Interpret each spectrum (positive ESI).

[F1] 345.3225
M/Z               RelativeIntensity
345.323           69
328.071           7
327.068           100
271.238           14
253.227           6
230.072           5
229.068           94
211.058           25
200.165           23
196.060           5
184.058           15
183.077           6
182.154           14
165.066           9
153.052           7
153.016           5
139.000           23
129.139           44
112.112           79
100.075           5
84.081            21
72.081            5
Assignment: Ion C18H41N4O2+, likely [M+H]+ of C18H40N4O2; structure open. It comes off at 171 s.

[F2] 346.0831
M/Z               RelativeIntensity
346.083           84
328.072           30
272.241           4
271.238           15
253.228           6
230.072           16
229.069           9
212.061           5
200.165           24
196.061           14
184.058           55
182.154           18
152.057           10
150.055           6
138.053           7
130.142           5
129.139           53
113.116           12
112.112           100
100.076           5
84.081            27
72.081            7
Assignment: Mass differences fit H2O to 328.072. Small ions: 129.139 C7H17N2+, 112.112 C7H14N+, 84.081 C5H10N+, 72.081 C4H10N+. Tentative formulas, best first: C14H17N3NaO4S+ 0.19. It comes off at 173 s.

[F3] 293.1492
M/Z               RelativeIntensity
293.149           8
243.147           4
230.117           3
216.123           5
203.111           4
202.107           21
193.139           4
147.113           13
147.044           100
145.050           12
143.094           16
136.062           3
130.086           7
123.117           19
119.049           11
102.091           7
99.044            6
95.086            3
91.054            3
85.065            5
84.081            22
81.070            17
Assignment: Ion C15H21N2O4+, likely [M+H]+ of C15H20N2O4; structure open. A better scan would help confirm this. It comes off at 466 s.
Assigned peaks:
  293.149: C15H21N2O4+ precursor
  216.123: C10H18NO4+ (C5H3N lost)
  202.107: C9H16NO4+ (C6H5N lost)
  147.113: C6H15N2O2+
  147.044: C9H7O2+
  145.050: C6H9O4+
  130.086: C6H12NO2+
  123.117: C9H15+
  119.049: C8H7O+
  102.091: C5H12NO+
  99.044: C5H7O2+
  85.065: C5H9O+
  84.081: C5H10N+
  81.070: C6H9+

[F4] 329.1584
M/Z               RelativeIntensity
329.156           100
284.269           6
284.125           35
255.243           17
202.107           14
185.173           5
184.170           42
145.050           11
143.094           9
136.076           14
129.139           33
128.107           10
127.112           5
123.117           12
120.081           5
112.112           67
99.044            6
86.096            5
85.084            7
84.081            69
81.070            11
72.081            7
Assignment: Small ions: 136.076 C8H10NO+, 129.139 C7H17N2+, 128.107 C7H14NO+, 127.112 C8H15O+, 123.117 C9H15+, 120.081 C8H10N+, 112.112 C7H14N+, 99.044 C5H7O2+, 86.096 C5H12N+, 84.081 C5H10N+, 81.070 C6H9+, 72.081 C4H10N+. It comes off at 475 s.

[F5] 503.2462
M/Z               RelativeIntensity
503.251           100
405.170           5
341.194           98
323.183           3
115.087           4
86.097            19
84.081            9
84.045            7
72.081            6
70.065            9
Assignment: Mass differences fit C6H10O5 to 341.194. Small ions: 86.097 C5H12N+, 84.081 C5H10N+, 84.045 C4H6NO+, 72.081 C4H10N+, 70.065 C4H8N+. It comes off at 483 s.

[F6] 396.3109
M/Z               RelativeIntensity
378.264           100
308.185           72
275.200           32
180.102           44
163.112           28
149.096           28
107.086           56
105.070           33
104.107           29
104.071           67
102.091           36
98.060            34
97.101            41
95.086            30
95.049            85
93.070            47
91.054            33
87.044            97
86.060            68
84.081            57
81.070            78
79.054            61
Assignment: Best ion formula, uncertain: C23H42NO4+. This ion alone may not settle the call. It comes off at 537 s.
Assigned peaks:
  180.102: C10H14NO2+
  163.112: C11H15O+
  149.096: C10H13O+
  107.086: C8H11+
  105.070: C8H9+
  104.107: C5H14NO+
  104.071: C4H10NO2+
  102.091: C5H12NO+
  98.060: C5H8NO+
  97.101: C7H13+
  95.086: C7H11+
  95.049: C6H7O+
  93.070: C7H9+
  91.054: C7H7+
  87.044: C4H7O2+
  86.060: C4H8NO+
  84.081: C5H10N+
  81.070: C6H9+
  79.054: C6H7+

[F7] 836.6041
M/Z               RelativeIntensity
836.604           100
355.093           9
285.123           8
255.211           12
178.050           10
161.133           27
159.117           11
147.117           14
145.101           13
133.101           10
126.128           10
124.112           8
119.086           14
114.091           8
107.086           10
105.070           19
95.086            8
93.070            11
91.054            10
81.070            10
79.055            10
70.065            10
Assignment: Best ion formula, uncertain: C51H82NO8+. It comes off at 578 s.
Assigned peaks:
  836.604: C51H82NO8+ precursor
  255.211: C19H27+
  178.050: C9H8NO3+
  161.133: C12H17+
  159.117: C12H15+
  147.117: C11H15+
  145.101: C11H13+
  133.101: C10H13+
  126.128: C8H16N+
  124.112: C8H14N+
  119.086: C9H11+
  114.091: C6H12NO+
  107.086: C8H11+
  105.070: C8H9+
  95.086: C7H11+
  93.070: C7H9+
  91.054: C7H7+
  81.070: C6H9+
  79.055: C6H7+
  70.065: C4H8N+

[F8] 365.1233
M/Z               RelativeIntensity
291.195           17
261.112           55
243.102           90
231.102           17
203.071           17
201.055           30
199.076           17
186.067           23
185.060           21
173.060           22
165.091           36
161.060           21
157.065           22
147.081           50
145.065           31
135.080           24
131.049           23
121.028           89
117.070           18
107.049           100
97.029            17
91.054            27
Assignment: Mass differences fit C6H10O5 to 203.071, C6H12O6 to 185.060. Tentative formulas, best first: C18H21O8+ 0.89. If C18H21O8+: main product ions: 261.112 C15H17O4+, 243.102 C15H15O3+, 231.102 C14H15O3+, 203.071 C12H11O3+, 201.055 C12H9O3+, 199.076 C13H11O2+, 185.060 C12H9O2+, 173.060 C11H9O2+, 165.091 C10H13O2+, 161.060 C10H9O2+, 157.065 C11H9O+, 147.081 C10H11O+, 145.065 C10H9O+, 135.080 C9H11O+, 131.049 C9H7O+, 121.028 C7H5O2+, 117.070 C9H9+, 107.049 C7H7O+, 97.029 C5H5O2+, 91.054 C7H7+. It comes off at 583 s.

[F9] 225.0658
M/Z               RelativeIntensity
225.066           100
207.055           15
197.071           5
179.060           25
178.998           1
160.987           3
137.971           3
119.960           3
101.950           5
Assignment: Likely phenazine-1-carboxylic acid, O=C(O)c1cccc2nc3ccccc3nc12 (C13H8N2O2, [M+H]+). It comes off at 623 s.
Assigned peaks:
  225.066: C13H9N2O2+ precursor
  207.055: C13H7N2O+ (H2O lost)
  197.071: C12H9N2O+ (CO lost)
  179.060: C12H7N2+ (CH2O2 lost)
Candidates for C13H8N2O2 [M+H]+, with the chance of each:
  phenazine-1-carboxylic acid, O=C(O)c1cccc2nc3ccccc3nc12 0.85
  other 0.15

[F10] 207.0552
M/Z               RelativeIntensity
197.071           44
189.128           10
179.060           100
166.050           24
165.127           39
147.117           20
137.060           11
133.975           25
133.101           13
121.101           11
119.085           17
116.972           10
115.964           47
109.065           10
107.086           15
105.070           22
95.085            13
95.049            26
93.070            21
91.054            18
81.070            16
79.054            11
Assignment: Composition C13H7N2O+; not identified further. This ion alone may not settle the call. Much of the strong signal is not assigned to this ion. It comes off at 624 s.

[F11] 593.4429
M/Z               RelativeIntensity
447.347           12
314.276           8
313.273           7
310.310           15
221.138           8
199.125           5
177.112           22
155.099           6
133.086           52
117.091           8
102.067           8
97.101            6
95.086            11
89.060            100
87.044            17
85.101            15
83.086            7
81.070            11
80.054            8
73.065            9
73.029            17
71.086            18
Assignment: Small ions: 133.086 C6H13O3+, 117.091 C6H13O2+, 97.101 C7H13+, 95.086 C7H11+, 89.060 C4H9O2+, 87.044 C4H7O2+, 85.101 C6H13+, 83.086 C6H11+, 81.070 C6H9+, 73.065 C4H9O+, 73.029 C3H5O2+, 71.086 C5H11+. Tentative formulas, best first: C35H61O7+ 0.24. It comes off at 808 s.

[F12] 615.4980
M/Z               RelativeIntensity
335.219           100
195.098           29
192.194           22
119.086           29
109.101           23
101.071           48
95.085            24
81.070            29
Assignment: Small ions: 119.086 C9H11+, 109.101 C8H13+, 101.071 C4H9N2O+, 95.085 C7H11+, 81.070 C6H9+. It comes off at 925 s.

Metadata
Species: Solanum lycopersicum
Mass spectrometer: Q Exactive
This injection: method: Scherzo column, positive ESI, Q Exactive; extract: methanol-water (1:1); time: 1 days post planting; material: Seedling
Title: Tomato Endophyte Positive Mode
Keywords: Tomato, Endophyte
